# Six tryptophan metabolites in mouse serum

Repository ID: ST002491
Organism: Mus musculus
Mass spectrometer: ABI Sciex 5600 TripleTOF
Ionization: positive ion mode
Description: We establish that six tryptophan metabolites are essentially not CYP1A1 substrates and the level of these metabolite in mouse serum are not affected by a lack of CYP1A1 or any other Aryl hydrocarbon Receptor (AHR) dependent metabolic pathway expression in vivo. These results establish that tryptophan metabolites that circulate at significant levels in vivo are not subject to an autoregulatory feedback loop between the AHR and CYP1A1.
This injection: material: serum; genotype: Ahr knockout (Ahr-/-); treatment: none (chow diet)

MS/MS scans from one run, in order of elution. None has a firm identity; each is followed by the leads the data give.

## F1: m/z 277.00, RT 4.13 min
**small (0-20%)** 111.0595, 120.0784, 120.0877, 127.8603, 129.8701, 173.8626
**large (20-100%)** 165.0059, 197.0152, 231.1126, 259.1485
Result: Reads as inorganic or metal-containing ion. A better scan would help confirm this.

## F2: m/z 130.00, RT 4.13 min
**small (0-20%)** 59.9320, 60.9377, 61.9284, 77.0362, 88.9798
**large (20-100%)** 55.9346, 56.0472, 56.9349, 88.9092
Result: Reads as inorganic or metal-containing ion. A better scan would help confirm this.

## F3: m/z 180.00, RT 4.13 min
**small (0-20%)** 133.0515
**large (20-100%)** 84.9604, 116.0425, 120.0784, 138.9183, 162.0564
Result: Reads as inorganic or metal-containing ion. A better scan would help confirm this.

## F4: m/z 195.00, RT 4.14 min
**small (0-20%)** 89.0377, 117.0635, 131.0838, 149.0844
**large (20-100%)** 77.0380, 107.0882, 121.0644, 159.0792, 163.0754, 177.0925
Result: Unassigned.

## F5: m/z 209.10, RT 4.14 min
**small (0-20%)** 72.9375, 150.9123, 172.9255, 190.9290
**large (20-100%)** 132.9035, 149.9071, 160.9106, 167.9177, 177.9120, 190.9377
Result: Reads as inorganic or metal-containing ion.

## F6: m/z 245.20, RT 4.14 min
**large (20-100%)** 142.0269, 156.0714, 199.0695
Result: Reads as inorganic or metal-containing ion. A better scan would help confirm this.

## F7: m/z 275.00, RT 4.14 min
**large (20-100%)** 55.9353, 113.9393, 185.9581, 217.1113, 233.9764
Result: Reads as inorganic or metal-containing ion. A better scan would help confirm this.

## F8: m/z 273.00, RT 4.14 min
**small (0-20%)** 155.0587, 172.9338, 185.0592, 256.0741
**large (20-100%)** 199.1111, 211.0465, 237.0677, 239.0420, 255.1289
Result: Reads as inorganic or metal-containing ion. A better scan would help confirm this.
